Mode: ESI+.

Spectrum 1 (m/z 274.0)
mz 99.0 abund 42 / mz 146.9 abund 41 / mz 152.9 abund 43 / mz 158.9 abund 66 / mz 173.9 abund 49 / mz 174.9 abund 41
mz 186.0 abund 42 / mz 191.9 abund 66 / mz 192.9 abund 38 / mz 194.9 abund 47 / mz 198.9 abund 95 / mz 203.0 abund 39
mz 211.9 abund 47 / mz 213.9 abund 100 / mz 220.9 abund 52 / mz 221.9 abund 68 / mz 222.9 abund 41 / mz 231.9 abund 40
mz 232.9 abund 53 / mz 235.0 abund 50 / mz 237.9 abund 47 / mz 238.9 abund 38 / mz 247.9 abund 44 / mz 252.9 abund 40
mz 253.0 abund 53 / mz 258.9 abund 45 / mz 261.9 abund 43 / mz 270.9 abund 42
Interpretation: Reads as inorganic or metal-containing ion. RT = 839 s

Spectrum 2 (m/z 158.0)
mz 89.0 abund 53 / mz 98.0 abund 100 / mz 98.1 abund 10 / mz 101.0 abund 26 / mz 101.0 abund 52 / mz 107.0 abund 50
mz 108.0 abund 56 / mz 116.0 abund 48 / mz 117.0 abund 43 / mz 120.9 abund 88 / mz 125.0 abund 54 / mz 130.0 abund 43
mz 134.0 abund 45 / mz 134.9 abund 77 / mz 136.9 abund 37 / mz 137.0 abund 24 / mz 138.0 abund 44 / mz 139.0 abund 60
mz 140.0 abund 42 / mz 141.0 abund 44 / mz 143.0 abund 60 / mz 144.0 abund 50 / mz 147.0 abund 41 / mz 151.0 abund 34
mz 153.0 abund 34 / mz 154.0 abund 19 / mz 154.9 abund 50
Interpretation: Reads as inorganic or metal-containing ion. RT = 833 s

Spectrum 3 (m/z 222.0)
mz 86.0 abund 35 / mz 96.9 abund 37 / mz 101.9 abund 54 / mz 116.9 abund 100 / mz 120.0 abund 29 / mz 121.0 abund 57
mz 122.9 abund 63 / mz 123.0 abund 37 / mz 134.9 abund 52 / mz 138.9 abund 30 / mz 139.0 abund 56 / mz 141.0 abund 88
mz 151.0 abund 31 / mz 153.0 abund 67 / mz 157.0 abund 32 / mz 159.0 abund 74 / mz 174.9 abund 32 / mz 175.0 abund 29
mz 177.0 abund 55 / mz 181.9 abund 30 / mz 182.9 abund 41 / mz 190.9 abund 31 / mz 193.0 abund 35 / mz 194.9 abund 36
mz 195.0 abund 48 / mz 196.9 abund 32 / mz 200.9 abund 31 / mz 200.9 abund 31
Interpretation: Reads as inorganic or metal-containing ion. RT = 834 s

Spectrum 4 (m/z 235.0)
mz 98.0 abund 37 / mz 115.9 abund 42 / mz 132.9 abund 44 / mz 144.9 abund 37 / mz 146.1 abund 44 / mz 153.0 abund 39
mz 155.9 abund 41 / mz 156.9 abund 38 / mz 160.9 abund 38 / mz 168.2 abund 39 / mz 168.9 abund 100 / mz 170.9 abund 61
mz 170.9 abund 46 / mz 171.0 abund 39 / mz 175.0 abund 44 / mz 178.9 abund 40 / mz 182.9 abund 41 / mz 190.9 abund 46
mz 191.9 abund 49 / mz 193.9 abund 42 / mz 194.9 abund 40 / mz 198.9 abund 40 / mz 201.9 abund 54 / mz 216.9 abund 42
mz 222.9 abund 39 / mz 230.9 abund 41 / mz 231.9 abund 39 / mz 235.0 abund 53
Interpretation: Reads as inorganic or metal-containing ion. RT = 834 s

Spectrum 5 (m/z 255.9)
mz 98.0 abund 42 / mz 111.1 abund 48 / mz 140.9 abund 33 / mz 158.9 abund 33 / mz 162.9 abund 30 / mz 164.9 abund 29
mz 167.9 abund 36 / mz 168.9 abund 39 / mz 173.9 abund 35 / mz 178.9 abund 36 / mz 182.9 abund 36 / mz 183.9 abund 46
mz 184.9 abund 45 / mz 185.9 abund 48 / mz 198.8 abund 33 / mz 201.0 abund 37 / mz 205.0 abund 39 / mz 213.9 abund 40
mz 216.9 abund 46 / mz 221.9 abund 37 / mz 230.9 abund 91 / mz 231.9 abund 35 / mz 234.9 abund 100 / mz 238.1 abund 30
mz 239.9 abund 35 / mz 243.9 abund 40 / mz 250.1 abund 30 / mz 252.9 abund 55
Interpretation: Reads as inorganic or metal-containing ion. RT = 838 s

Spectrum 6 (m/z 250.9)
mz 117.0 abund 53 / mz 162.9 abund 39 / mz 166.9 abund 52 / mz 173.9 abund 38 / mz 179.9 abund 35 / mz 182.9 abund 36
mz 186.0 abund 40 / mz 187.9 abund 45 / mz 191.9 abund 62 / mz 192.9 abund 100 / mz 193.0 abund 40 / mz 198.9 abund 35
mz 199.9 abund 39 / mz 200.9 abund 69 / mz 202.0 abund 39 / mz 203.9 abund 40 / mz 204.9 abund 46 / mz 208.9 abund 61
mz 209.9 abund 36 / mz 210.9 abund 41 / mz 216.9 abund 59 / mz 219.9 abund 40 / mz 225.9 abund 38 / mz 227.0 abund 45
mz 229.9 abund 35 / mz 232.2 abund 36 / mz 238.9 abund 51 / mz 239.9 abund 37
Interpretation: Reads as inorganic or metal-containing ion. RT = 840 s

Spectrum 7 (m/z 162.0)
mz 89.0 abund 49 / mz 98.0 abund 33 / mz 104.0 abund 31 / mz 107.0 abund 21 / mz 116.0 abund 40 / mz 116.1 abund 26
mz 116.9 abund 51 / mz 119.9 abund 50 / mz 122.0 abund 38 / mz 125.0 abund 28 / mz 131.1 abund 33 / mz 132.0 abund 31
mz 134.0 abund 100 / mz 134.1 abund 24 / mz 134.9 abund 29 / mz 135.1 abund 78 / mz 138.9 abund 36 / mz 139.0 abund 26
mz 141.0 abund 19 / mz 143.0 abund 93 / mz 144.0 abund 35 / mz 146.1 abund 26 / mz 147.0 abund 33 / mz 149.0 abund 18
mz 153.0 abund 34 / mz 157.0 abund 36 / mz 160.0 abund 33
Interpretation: Reads as inorganic or metal-containing ion. RT = 833 s

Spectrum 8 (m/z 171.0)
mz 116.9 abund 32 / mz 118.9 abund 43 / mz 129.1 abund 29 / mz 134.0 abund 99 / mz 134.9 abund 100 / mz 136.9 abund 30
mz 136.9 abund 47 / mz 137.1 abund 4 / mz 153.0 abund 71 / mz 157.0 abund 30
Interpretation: Reads as inorganic or metal-containing ion. RT = 841 s

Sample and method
Source: Homo sapiens
MS platform: maXis
Method: maXis qTOF, positive mode
Extract: ethyl acetate then methanol
Material: sputum
Clinical group: cystic fibrosis
Study: 4y longitudinal
